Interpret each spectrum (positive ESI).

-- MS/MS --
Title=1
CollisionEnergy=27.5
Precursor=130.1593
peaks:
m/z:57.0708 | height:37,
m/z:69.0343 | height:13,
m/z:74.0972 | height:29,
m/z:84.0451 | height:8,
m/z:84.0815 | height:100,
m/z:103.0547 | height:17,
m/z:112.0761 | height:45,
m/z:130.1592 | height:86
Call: The ion is C8H20N+.

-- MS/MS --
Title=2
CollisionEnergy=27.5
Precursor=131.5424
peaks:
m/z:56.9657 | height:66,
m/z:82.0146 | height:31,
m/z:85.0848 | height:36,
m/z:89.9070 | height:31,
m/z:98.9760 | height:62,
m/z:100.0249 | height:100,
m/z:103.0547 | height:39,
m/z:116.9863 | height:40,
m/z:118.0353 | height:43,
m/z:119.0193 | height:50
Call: Formula: undetermined. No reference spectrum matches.

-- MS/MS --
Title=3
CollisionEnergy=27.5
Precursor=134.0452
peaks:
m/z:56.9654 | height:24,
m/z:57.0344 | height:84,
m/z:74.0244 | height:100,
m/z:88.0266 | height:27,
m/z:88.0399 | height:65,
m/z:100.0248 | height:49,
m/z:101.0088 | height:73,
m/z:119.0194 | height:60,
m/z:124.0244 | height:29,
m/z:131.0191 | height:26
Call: [M+H]+ of C4H7NO4; best candidate, uncertain: Aspartic acid, NC(CC(=O)O)C(=O)O. Some main peaks are unassigned, so the spectrum may be mixed.

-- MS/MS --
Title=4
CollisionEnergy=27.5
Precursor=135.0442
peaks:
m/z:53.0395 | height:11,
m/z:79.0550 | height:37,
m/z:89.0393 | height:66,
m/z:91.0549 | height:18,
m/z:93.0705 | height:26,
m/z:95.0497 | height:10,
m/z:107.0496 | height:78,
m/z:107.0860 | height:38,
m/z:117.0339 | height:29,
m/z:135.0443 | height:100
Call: Likely formula C8H6O2 ([M+H]+, ion C8H7O2+). Confidence 0.82.
Ranked candidates for C8H6O2 [M+H]+: Phthalide, O=C1OCc2ccccc21 0.05; cycloocta-2,5,7-triene-1,4-dione, O=c1ccccc(=O)cc1 0.05; 4H-1-benzofuran-2-one, O=C1C=C2CC=CC=C2O1 0.04; Phthalaldehyde, O=Cc1ccccc1C=O 0.03; not listed 0.83
Assigned peaks: 53.0395 C4H5+ (C4H2O2 lost); 79.0550 C6H7+ (C2O2 lost); 89.0393 C7H5+ (CH2O2 lost); 91.0549 C7H7+ (CO2 lost); 107.0496 C7H7O+ (CO lost); 117.0339 C8H5O+ (H2O lost); 135.0443 C8H7O2+ (precursor)

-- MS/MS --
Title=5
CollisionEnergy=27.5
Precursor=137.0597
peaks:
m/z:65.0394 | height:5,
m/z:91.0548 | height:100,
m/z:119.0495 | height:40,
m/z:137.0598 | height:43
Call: [M+H]+ of C8H8O2; best candidate, uncertain: Phenylacetic acid, O=C(O)Cc1ccccc1. Confidence 0.69.
Ranked candidates for C8H8O2 [M+H]+: Phenylacetic acid, O=C(O)Cc1ccccc1 0.69; 2'-Hydroxyacetophenone, CC(=O)c1ccccc1O 0.05; 3,4-Dihydroxystyrene, C=Cc1ccc(O)c(O)c1 0.04; not listed 0.22
Assigned peaks: 65.0394 C5H5+ (C3H4O2 lost); 91.0548 C7H7+ (CH2O2 lost); 119.0495 C8H7O+ (H2O lost); 137.0598 C8H9O2+ (precursor)

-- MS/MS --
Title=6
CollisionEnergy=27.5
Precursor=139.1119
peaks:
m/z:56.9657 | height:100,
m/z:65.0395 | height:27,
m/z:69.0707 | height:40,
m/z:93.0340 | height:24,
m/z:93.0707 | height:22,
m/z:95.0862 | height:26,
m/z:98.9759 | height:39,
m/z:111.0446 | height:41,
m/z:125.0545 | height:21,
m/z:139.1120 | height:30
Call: Likely formula C9H14O ([M+H]+, ion C9H15O+). Some main peaks are unassigned, so the spectrum may be mixed.

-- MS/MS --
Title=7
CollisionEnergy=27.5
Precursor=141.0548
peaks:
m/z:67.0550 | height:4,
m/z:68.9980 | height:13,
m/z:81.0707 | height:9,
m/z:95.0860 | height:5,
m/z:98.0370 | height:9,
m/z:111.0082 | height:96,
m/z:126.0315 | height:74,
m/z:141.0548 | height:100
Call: Likely formula C7H8O3 ([M+H]+, ion C7H9O3+). Confidence 0.72.
Assigned peaks: 67.0550 C5H7+ (C2H2O3 lost); 68.9980 C3HO2+ (C4H8O lost); 111.0082 C5H3O3+ (C2H6 lost); 126.0315 C6H6O3+•; 141.0548 C7H9O3+ (precursor)

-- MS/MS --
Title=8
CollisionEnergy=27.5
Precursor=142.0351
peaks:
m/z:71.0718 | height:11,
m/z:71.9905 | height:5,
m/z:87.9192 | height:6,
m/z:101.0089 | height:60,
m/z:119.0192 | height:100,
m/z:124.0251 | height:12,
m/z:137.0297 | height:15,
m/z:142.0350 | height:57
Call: Reads as magnesium adduct ion (MgC4H8NO3+). Confidence 0.95.

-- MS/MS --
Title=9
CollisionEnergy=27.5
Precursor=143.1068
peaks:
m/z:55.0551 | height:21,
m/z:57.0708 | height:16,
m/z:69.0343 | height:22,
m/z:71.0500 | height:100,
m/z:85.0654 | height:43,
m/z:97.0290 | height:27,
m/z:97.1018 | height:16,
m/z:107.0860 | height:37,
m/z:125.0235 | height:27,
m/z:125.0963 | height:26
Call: Likely formula C8H14O2 ([M+H]+, ion C8H15O2+). Confidence 0.87.
Assigned peaks: 55.0551 C4H7+ (C4H8O2 lost); 57.0708 C4H9+ (C4H6O2 lost); 69.0343 C4H5O+ (C4H10O lost); 71.0500 C4H7O+ (C4H8O lost); 85.0654 C5H9O+ (C3H6O lost); 97.1018 C7H13+ (CH2O2 lost); 107.0860 C8H11+ (2 H2O lost); 125.0963 C8H13O+ (H2O lost)

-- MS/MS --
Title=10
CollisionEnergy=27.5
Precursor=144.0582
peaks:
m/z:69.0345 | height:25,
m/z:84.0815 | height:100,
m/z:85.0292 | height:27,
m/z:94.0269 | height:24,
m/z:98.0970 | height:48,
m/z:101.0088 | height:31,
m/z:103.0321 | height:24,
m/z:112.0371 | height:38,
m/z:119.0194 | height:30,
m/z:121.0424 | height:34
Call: By mass alone: 84.0815 C5H10N+. Possible markers: 84.0815 (lysine or pipecolate immonium). Formula: undetermined. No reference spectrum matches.

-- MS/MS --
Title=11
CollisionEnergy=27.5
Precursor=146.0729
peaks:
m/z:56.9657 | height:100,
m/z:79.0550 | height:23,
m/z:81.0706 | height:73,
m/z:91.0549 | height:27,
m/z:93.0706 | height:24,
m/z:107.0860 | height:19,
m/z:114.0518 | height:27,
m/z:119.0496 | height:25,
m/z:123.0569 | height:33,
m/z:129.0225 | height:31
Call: By mass alone: 93.0706 C7H9+, 91.0549 C7H7+, 81.0706 C6H9+. Possible markers: 91.0549 (benzyl or tropylium). Formula: undetermined. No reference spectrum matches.

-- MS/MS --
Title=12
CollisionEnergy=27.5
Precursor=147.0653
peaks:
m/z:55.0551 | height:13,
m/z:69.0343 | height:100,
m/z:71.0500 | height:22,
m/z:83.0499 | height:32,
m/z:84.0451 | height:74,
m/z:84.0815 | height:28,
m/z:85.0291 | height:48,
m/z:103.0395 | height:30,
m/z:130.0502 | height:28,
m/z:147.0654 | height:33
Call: Neutral losses: CH2O2 + H2O to 83.0499. By mass alone: 103.0395 C4H7O3+, 85.0291 C4H5O2+, 84.0815 C5H10N+, 84.0451 C4H6NO+, 83.0499 C5H7O+. Possible markers: 84.0815 (lysine or pipecolate immonium), 84.0451 (glutamate or glutamine fragment). Formula: undetermined. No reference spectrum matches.

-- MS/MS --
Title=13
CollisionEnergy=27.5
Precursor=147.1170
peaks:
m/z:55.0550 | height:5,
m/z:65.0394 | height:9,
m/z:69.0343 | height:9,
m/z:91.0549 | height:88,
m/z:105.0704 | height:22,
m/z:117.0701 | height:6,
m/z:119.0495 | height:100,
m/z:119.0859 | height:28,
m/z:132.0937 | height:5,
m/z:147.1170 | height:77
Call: The ion is C11H15+. Confidence 1.00.
Assigned peaks: 55.0550 C4H7+ (C7H8 lost); 65.0394 C5H5+ (C6H10 lost); 91.0549 C7H7+ (C4H8 lost); 105.0704 C8H9+ (C3H6 lost); 117.0701 C9H9+ (C2H6 lost); 119.0859 C9H11+ (C2H4 lost); 147.1170 C11H15+ (precursor)

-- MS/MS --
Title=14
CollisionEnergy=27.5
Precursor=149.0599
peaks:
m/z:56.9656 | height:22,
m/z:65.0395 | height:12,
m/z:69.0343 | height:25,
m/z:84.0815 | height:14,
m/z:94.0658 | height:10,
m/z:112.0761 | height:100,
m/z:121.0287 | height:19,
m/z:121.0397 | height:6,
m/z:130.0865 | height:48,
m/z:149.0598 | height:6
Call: Neutral losses: C2H4 to 121.0287. By mass alone: 84.0815 C5H10N+. Formula: undetermined. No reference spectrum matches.

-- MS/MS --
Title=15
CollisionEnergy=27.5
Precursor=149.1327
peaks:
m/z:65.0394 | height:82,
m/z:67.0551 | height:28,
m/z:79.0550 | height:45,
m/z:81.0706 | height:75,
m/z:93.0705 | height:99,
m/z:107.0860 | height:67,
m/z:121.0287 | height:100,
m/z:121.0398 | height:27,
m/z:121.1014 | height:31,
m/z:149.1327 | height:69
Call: The ion is C11H17+. Confidence 1.00.
Assigned peaks: 65.0394 C5H5+ (C6H12 lost); 67.0551 C5H7+ (C6H10 lost); 79.0550 C6H7+ (C5H10 lost); 81.0706 C6H9+ (C5H8 lost); 93.0705 C7H9+ (C4H8 lost); 107.0860 C8H11+ (C3H6 lost); 121.1014 C9H13+ (C2H4 lost); 149.1327 C11H17+ (precursor)

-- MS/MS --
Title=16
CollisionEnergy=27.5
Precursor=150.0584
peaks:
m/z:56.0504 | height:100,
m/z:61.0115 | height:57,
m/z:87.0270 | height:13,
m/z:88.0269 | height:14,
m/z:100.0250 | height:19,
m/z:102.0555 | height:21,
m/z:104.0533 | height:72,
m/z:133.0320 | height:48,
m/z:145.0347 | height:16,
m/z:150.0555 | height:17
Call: [M+H]+ of C5H11NO2S, probably Methionine, CSCCC(N)C(=O)O. Likely class: Carboxylic acids and derivatives. Confidence 0.88.
Ranked candidates for C5H11NO2S [M+H]+: Methionine, CSCCC(N)C(=O)O 0.88; not listed 0.12
Assigned peaks: 56.0504 C3H6N+ (C2H6O2S lost); 61.0115 C2H5S+ (C3H7NO2 lost); 87.0270 C4H7S+ (CH5NO2 lost); 102.0555 C4H8NO2+ (CH4S lost); 104.0533 C4H10NS+ (CH2O2 lost); 133.0320 C5H9O2S+ (NH3 lost)

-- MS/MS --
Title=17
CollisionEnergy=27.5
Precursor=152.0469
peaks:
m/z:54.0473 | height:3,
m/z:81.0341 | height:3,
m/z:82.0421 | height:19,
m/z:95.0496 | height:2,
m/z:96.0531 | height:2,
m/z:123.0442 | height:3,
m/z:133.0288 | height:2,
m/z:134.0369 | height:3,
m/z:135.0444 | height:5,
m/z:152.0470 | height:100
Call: Neutral losses: H2O to 134.0369. Ranked ion formulas (unconfirmed): C4H11NO3P+ 0.68. The first would be C4H10NO3P as [M+H]+. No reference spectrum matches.

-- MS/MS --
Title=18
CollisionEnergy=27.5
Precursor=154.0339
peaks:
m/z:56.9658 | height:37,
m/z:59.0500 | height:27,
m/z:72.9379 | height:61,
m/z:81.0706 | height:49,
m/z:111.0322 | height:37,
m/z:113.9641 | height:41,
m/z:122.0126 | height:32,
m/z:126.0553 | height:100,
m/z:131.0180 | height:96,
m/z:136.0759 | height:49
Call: Formula: undetermined. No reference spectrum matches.

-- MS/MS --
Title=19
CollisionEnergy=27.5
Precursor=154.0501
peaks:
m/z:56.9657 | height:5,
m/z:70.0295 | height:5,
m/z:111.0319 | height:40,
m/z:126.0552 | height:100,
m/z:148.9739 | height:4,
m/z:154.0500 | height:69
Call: Likely formula C7H7NO3 ([M+H]+, ion C7H8NO3+). Confidence 0.86.
Ranked candidates for C7H7NO3 [M+H]+: 2-amino-5-methoxycyclohexa-2,5-diene-1,4-dione, COC1=CC(=O)C(N)=CC1=O 0.18; 2-amino-6-methoxycyclohexa-2,5-diene-1,4-dione, COC1=CC(=O)C=C(N)C1=O 0.11; 4-amino-5-methoxycyclohexa-3,5-diene-1,2-dione, COC1=CC(=O)C(=O)C=C1N 0.06; not listed 0.65
Assigned peaks: 70.0295 C3H4NO+ (C4H4O2 lost); 111.0319 C5H5NO2+•; 126.0552 C6H8NO2+ (CO lost); 154.0500 C7H8NO3+ (precursor)

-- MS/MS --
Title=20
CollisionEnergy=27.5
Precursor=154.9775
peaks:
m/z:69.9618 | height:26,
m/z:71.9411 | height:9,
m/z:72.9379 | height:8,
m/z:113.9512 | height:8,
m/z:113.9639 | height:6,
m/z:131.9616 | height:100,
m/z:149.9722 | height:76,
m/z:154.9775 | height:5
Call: Reads as inorganic or metal-containing ion. Confidence 0.80.

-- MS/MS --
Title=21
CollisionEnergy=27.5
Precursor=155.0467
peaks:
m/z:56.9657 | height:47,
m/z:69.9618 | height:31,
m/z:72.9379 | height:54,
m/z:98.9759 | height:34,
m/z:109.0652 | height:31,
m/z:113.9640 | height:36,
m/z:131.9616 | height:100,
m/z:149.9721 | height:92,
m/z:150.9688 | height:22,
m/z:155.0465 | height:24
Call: Tentative composition C4H12O4P+. This spectrum alone may not be enough to confirm it. Some main peaks are unassigned, so the spectrum may be mixed.

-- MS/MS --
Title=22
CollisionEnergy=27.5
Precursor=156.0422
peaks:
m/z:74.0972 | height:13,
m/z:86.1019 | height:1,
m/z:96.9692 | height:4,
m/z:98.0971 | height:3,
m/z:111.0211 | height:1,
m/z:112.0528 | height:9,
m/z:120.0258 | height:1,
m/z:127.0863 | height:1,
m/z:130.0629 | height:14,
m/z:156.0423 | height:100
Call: Neutral losses: CO2 to 112.0528, C3H9N to 96.9692. Formula: undetermined. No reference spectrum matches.

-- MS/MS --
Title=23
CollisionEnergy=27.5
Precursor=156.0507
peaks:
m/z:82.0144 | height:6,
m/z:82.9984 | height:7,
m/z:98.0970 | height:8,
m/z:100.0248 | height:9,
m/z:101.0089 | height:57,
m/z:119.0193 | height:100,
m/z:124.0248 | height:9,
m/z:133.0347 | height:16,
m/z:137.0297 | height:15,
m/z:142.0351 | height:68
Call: Reads as magnesium adduct ion (MgC5H10NO3+). Confidence 0.67.

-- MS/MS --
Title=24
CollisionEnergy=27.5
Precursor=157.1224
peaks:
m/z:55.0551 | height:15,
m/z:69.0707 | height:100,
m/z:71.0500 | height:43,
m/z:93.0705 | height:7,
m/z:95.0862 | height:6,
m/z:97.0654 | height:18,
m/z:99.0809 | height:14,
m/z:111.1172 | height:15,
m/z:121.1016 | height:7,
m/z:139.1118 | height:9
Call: Likely formula C9H16O2 ([M+H]+, ion C9H17O2+). Likely class: Lactones. Confidence 0.89.
Ranked candidates for C9H16O2 [M+H]+: Hept-trans-2-en-1-yl acetate, CCCCC=CCOC(C)=O 0.07; hex-2-en-1-yl propanoate, CCCC=CCOC(=O)CC 0.06; Delta-nonalactone, CCCCC1CCCC(=O)O1 0.04; Allyl hexanoate, C=CCOC(=O)CCCCC 0.03; not listed 0.80
Assigned peaks: 55.0551 C4H7+ (C5H10O2 lost); 69.0707 C5H9+ (C4H8O2 lost); 71.0500 C4H7O+ (C5H10O lost); 93.0705 C7H9+ (C2H8O2 lost); 95.0862 C7H11+ (C2H6O2 lost); 97.0654 C6H9O+ (C3H8O lost); 99.0809 C6H11O+ (C3H6O lost); 111.1172 C8H15+ (CH2O2 lost); 121.1016 C9H13+ (2 H2O lost); 139.1118 C9H15O+ (H2O lost)

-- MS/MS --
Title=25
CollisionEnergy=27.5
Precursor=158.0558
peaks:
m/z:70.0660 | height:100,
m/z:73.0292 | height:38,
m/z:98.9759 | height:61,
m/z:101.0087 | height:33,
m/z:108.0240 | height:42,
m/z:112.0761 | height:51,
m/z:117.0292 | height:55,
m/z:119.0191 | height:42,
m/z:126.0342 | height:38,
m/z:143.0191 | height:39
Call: Formula: undetermined. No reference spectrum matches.

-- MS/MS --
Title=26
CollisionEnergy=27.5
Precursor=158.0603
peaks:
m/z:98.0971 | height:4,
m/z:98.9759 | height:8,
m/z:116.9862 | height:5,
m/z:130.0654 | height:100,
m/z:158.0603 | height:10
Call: Tentative composition C10H8NO+. This spectrum alone may not be enough to confirm it. Confidence 0.84.
Ranked candidates for C10H9NO2 [M+H-H2O]+: Indole-3-acetic acid, O=C(O)Cc1c[nH]c2ccccc12 0.38; not listed 0.62
Assigned peaks: 130.0654 C9H8N+ (CO lost); 158.0603 C10H8NO+ (precursor)

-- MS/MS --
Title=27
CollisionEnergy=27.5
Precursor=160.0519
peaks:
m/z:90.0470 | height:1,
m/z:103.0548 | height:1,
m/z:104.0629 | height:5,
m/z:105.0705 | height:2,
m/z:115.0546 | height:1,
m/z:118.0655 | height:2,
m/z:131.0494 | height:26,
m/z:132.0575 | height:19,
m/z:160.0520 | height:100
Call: Neutral losses: CO to 132.0575. By mass alone: 105.0705 C8H9+, 103.0548 C8H7+. Formula: undetermined. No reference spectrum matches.

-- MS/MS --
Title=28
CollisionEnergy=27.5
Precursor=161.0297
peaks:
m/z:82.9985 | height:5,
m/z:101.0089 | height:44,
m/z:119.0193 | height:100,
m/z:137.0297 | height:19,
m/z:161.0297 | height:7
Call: Reads as magnesium adduct ion (MgC4H9O5+). Confidence 0.83.

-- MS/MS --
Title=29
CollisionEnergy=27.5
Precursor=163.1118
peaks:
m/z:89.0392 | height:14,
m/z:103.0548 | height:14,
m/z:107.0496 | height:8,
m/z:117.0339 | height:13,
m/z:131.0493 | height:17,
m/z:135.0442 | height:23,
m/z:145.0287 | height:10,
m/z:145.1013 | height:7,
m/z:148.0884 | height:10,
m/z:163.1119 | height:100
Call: The ion is C11H15O+. Confidence 0.99.
Assigned peaks: 89.0392 C7H5+ (C4H10O lost); 103.0548 C8H7+ (C3H8O lost); 107.0496 C7H7O+ (C4H8 lost); 145.1013 C11H13+ (H2O lost); 148.0884 C10H12O+•; 163.1119 C11H15O+ (precursor)

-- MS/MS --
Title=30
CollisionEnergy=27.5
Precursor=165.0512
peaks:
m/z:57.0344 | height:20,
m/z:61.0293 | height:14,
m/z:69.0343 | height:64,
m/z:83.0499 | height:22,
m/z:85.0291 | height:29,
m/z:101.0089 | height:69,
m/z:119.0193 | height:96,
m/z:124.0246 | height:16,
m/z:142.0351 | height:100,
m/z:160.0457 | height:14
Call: By mass alone: 85.0291 C4H5O2+, 83.0499 C5H7O+. Formula: undetermined. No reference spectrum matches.

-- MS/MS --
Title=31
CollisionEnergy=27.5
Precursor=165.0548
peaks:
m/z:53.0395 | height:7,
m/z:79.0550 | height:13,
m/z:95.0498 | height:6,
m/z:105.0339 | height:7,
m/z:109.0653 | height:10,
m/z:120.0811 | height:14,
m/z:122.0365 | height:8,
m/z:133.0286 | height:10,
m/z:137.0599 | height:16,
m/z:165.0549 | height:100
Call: Neutral losses: CO to 137.0599, CH4O to 133.0286, C2H4O2 to 105.0339, C3H2O3 to 79.0550. By mass alone: 109.0653 C7H9O+, 95.0498 C6H7O+, 79.0550 C6H7+. Formula: undetermined. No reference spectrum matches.

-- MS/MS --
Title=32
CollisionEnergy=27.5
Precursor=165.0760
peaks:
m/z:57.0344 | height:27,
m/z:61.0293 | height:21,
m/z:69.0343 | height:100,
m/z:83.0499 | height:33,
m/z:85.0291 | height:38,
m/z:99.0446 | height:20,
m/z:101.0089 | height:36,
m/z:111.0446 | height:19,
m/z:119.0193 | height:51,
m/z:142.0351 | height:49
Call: Likely formula C6H12O5 ([M+H]+, ion C6H13O5+). Confidence 0.72.
Ranked candidates for C6H12O5 [M+H]+: 2-[(1R)-1,2-dihydroxyethyl]oxolane-3,4-diol, OCC(O)C1OCC(O)C1O 0.11; Arabino-2-deoxyhexose, OCC1OC(O)CC(O)C1O 0.10; 2-deoxyglucose, O=CCC(O)C(O)C(O)CO 0.07; 2-(hydroxymethyl)oxane-2,4,5-triol, OCC1(O)CC(O)C(O)CO1 0.06; 1,5-anhydro-glucitol, OCC1OCC(O)C(O)C1O 0.05; not listed 0.61
Assigned peaks: 57.0344 C3H5O+ (C3H8O4 lost); 61.0293 C2H5O2+ (C4H8O3 lost); 69.0343 C4H5O+ (C2H8O4 lost); 83.0499 C5H7O+ (CH6O4 lost); 85.0291 C4H5O2+ (C2H8O3 lost); 99.0446 C5H7O2+ (CH6O3 lost); 111.0446 C6H7O2+ (3 H2O lost)

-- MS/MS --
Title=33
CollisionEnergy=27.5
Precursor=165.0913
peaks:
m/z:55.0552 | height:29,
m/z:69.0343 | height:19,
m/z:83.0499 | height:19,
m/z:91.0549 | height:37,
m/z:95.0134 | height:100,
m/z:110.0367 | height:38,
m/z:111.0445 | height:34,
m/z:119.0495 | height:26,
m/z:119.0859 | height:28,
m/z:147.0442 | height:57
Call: Likely formula C10H12O2 ([M+H]+, ion C10H13O2+). Confidence 0.77.
Assigned peaks: 55.0552 C4H7+ (C6H6O2 lost); 69.0343 C4H5O+ (C6H8O lost); 83.0499 C5H7O+ (C5H6O lost); 91.0549 C7H7+ (C3H6O2 lost); 95.0134 C5H3O2+ (C5H10 lost); 110.0367 C6H6O2+•; 111.0445 C6H7O2+ (C4H6 lost); 119.0495 C8H7O+ (C2H6O lost); 119.0859 C9H11+ (CH2O2 lost)

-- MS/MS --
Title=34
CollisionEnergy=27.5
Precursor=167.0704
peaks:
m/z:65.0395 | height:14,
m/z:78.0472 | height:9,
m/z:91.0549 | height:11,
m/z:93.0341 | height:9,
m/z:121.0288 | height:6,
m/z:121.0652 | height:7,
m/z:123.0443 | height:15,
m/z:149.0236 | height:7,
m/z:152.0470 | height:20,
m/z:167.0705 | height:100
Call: Likely formula C9H10O3 ([M+H]+, ion C9H11O3+). Confidence 0.84.
Assigned peaks: 65.0395 C5H5+ (C4H6O3 lost); 78.0472 C6H6+•; 91.0549 C7H7+ (C2H4O3 lost); 93.0341 C6H5O+ (C3H6O2 lost); 121.0288 C7H5O2+ (C2H6O lost); 121.0652 C8H9O+ (CH2O2 lost); 123.0443 C7H7O2+ (C2H4O lost); 152.0470 C8H8O3+•; 167.0705 C9H11O3+ (precursor)

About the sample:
Organism listed for the study: Osmanthus fragrans
Instrument: Q Exactive
Project: Reference metabolome of Osmanthus fragrans, several tissues, redundant spectra removed
